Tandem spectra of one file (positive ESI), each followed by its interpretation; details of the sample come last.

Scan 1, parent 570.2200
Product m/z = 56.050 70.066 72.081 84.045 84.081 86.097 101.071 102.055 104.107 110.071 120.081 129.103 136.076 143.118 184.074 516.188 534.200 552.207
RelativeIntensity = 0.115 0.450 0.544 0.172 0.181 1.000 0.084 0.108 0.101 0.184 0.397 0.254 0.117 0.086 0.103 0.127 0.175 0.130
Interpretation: Fragments with one fitting formula: 136.076 C8H10NO+, 129.103 C6H13N2O+, 120.081 C8H10N+, 110.071 C5H8N3+, 104.107 C5H14NO+, 102.055 C4H8NO2+, 101.071 C4H9N2O+, 86.097 C5H12N+, 84.081 C5H10N+, 84.045 C4H6NO+, 72.081 C4H10N+, 70.066 C4H8N+, 56.050 C3H6N+. Possible markers: 120.081 (phenylalanine immonium), 110.071 (histidine immonium), 84.081 (lysine or pipecolate immonium). Retention 221 s.

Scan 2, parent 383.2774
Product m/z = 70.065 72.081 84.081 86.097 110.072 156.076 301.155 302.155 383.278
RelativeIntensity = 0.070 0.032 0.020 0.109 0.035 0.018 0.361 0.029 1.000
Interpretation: Fragments with one fitting formula: 110.072 C5H8N3+, 86.097 C5H12N+, 84.081 C5H10N+, 72.081 C4H10N+, 70.065 C4H8N+. Possible markers: 86.097 (leucine or isoleucine immonium), 70.065 (proline immonium). Retention 222 s.

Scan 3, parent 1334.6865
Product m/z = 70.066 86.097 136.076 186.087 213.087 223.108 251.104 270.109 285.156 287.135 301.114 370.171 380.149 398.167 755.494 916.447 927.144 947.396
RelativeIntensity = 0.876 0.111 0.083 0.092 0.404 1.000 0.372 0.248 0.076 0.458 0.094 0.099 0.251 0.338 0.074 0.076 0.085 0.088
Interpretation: Fragments with one fitting formula: 136.076 C8H10NO+, 86.097 C5H12N+, 70.066 C4H8N+. Possible markers: 70.066 (proline immonium). Retention 223 s.

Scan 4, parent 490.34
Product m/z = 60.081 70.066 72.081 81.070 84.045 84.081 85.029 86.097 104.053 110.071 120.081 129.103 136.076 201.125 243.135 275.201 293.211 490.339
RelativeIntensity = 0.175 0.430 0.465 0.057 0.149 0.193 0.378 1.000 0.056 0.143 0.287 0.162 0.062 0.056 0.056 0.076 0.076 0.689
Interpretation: Fragments with one fitting formula: 136.076 C8H10NO+, 129.103 C6H13N2O+, 120.081 C8H10N+, 110.071 C5H8N3+, 86.097 C5H12N+, 85.029 C4H5O2+, 84.081 C5H10N+, 84.045 C4H6NO+, 81.070 C6H9+, 72.081 C4H10N+, 70.066 C4H8N+, 60.081 C3H10N+. Possible markers: 120.081 (phenylalanine immonium), 86.097 (leucine or isoleucine immonium), 85.029 (the acylcarnitine marker). Retention 223 s.

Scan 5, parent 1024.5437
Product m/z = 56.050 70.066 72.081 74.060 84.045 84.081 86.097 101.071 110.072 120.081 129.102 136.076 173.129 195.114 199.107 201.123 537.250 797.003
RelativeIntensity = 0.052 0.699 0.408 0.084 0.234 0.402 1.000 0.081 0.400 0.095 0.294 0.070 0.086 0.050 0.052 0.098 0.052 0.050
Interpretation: Fragments with one fitting formula: 136.076 C8H10NO+, 129.102 C6H13N2O+, 120.081 C8H10N+, 101.071 C4H9N2O+, 86.097 C5H12N+, 84.081 C5H10N+, 84.045 C4H6NO+, 74.060 C3H8NO+, 72.081 C4H10N+, 70.066 C4H8N+, 56.050 C3H6N+. Possible markers: 86.097 (leucine or isoleucine immonium), 84.081 (lysine or pipecolate immonium), 84.045 (glutamate or glutamine fragment). Retention 224 s.

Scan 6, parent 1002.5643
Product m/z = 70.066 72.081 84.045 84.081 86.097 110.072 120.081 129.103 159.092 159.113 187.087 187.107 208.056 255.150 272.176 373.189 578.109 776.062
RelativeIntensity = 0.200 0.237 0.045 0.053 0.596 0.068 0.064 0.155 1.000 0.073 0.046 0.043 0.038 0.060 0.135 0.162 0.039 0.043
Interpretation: Fragments with one fitting formula: 159.113 C7H15N2O2+, 159.092 C10H11N2+, 129.103 C6H13N2O+, 120.081 C8H10N+, 110.072 C5H8N3+, 86.097 C5H12N+, 84.081 C5H10N+, 72.081 C4H10N+, 70.066 C4H8N+. Possible markers: 159.092 (tryptophan immonium), 86.097 (leucine or isoleucine immonium), 70.066 (proline immonium). Retention 224 s.

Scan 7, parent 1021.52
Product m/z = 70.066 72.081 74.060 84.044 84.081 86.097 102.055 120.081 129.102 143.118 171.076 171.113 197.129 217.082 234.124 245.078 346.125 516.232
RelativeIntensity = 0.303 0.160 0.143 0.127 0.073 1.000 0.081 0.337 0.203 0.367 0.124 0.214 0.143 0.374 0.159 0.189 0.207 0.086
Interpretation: Fragments with one fitting formula: 171.113 C8H15N2O2+, 171.076 C7H11N2O3+, 143.118 C7H15N2O+, 129.102 C6H13N2O+, 120.081 C8H10N+, 102.055 C4H8NO2+, 86.097 C5H12N+, 84.081 C5H10N+, 84.044 C4H6NO+, 74.060 C3H8NO+, 72.081 C4H10N+, 70.066 C4H8N+. Possible markers: 120.081 (phenylalanine immonium), 86.097 (leucine or isoleucine immonium), 70.066 (proline immonium). Retention 225 s.

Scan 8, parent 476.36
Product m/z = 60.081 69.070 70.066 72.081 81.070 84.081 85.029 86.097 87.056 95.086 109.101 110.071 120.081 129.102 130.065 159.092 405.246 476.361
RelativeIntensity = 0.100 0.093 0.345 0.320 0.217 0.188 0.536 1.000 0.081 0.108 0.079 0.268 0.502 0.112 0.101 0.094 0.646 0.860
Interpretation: Fragments with one fitting formula: 159.092 C10H11N2+, 130.065 C9H8N+, 129.102 C6H13N2O+, 120.081 C8H10N+, 110.071 C5H8N3+, 109.101 C8H13+, 95.086 C7H11+, 87.056 C3H7N2O+, 86.097 C5H12N+, 85.029 C4H5O2+, 84.081 C5H10N+, 81.070 C6H9+, 72.081 C4H10N+, 70.066 C4H8N+, 69.070 C5H9+, 60.081 C3H10N+. Possible markers: 120.081 (phenylalanine immonium), 110.071 (histidine immonium), 86.097 (leucine or isoleucine immonium). Retention 226 s.

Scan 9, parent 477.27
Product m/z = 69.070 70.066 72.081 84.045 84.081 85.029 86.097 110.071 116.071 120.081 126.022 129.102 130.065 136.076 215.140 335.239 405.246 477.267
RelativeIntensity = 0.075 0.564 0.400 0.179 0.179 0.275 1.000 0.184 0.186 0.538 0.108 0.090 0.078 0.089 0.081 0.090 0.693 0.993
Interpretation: Fragments with one fitting formula: 136.076 C8H10NO+, 130.065 C9H8N+, 129.102 C6H13N2O+, 120.081 C8H10N+, 116.071 C5H10NO2+, 110.071 C5H8N3+, 86.097 C5H12N+, 85.029 C4H5O2+, 84.081 C5H10N+, 84.045 C4H6NO+, 72.081 C4H10N+, 70.066 C4H8N+, 69.070 C5H9+. Possible markers: 120.081 (phenylalanine immonium), 110.071 (histidine immonium), 86.097 (leucine or isoleucine immonium). Retention 226 s.

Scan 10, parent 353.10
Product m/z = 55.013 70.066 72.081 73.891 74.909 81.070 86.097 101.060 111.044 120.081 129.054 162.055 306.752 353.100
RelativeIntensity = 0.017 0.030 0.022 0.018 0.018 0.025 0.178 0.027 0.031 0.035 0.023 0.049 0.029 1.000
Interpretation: Fragments with one fitting formula: 120.081 C8H10N+, 86.097 C5H12N+, 81.070 C6H9+, 72.081 C4H10N+, 70.066 C4H8N+. Possible markers: 120.081 (phenylalanine immonium), 86.097 (leucine or isoleucine immonium), 70.066 (proline immonium). Retention 227 s.

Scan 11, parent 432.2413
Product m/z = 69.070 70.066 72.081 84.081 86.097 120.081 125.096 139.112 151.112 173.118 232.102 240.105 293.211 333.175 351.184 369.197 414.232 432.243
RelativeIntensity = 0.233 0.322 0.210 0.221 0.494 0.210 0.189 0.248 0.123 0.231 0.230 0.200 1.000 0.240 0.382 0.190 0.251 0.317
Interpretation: Fragments with one fitting formula: 173.118 C9H17O3+, 151.112 C10H15O+, 139.112 C9H15O+, 125.096 C8H13O+, 120.081 C8H10N+, 86.097 C5H12N+, 84.081 C5H10N+, 72.081 C4H10N+, 70.066 C4H8N+, 69.070 C5H9+. Possible markers: 120.081 (phenylalanine immonium), 86.097 (leucine or isoleucine immonium), 84.081 (lysine or pipecolate immonium). Retention 229 s.

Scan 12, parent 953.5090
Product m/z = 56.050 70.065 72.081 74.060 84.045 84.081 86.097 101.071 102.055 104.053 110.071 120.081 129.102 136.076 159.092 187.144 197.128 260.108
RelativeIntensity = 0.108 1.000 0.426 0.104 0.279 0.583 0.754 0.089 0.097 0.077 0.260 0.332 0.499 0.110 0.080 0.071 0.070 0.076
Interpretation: Fragments with one fitting formula: 159.092 C10H11N2+, 136.076 C8H10NO+, 129.102 C6H13N2O+, 120.081 C8H10N+, 110.071 C5H8N3+, 102.055 C4H8NO2+, 101.071 C4H9N2O+, 86.097 C5H12N+, 84.081 C5H10N+, 84.045 C4H6NO+, 74.060 C3H8NO+, 72.081 C4H10N+, 70.065 C4H8N+, 56.050 C3H6N+. Possible markers: 120.081 (phenylalanine immonium), 110.071 (histidine immonium), 86.097 (leucine or isoleucine immonium). Retention 229 s.

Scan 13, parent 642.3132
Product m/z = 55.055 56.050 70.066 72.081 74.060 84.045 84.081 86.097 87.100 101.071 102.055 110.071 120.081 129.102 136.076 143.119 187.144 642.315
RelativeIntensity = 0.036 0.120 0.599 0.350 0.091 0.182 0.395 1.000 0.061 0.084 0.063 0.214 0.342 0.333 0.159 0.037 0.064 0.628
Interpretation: Fragments with one fitting formula: 136.076 C8H10NO+, 129.102 C6H13N2O+, 120.081 C8H10N+, 110.071 C5H8N3+, 102.055 C4H8NO2+, 101.071 C4H9N2O+, 86.097 C5H12N+, 84.081 C5H10N+, 84.045 C4H6NO+, 74.060 C3H8NO+, 72.081 C4H10N+, 70.066 C4H8N+, 56.050 C3H6N+. Possible markers: 136.076 (tyrosine immonium), 120.081 (phenylalanine immonium), 110.071 (histidine immonium). Retention 229 s.

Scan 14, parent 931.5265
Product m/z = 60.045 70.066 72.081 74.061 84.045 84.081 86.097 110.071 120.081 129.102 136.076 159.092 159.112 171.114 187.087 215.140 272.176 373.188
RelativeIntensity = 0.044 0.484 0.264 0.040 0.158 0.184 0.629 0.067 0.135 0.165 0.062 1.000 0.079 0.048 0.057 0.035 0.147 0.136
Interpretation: Fragments with one fitting formula: 159.092 C10H11N2+, 129.102 C6H13N2O+, 120.081 C8H10N+, 110.071 C5H8N3+, 86.097 C5H12N+, 84.081 C5H10N+, 84.045 C4H6NO+, 72.081 C4H10N+, 70.066 C4H8N+. Possible markers: 159.092 (tryptophan immonium), 86.097 (leucine or isoleucine immonium), 84.081 (lysine or pipecolate immonium). Retention 230 s.

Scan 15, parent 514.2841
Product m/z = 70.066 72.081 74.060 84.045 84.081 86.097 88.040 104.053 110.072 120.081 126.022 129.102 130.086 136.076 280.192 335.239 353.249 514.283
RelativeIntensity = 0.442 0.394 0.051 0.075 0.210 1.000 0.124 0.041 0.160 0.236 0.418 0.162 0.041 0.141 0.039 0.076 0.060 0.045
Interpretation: Fragments with one fitting formula: 136.076 C8H10NO+, 129.102 C6H13N2O+, 120.081 C8H10N+, 88.040 C3H6NO2+, 86.097 C5H12N+, 84.081 C5H10N+, 84.045 C4H6NO+, 74.060 C3H8NO+, 72.081 C4H10N+, 70.066 C4H8N+. Possible markers: 120.081 (phenylalanine immonium), 86.097 (leucine or isoleucine immonium), 84.081 (lysine or pipecolate immonium). Retention 232 s.

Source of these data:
Organism or sample type: Mus musculus
Acquired on: Q Exactive
Method: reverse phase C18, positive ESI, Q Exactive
Extract: methanol-water (1:1)
Material: caecum
Title: ABX 3D Mouse Plates 1-16
Tags: 3DMouse
MassIVE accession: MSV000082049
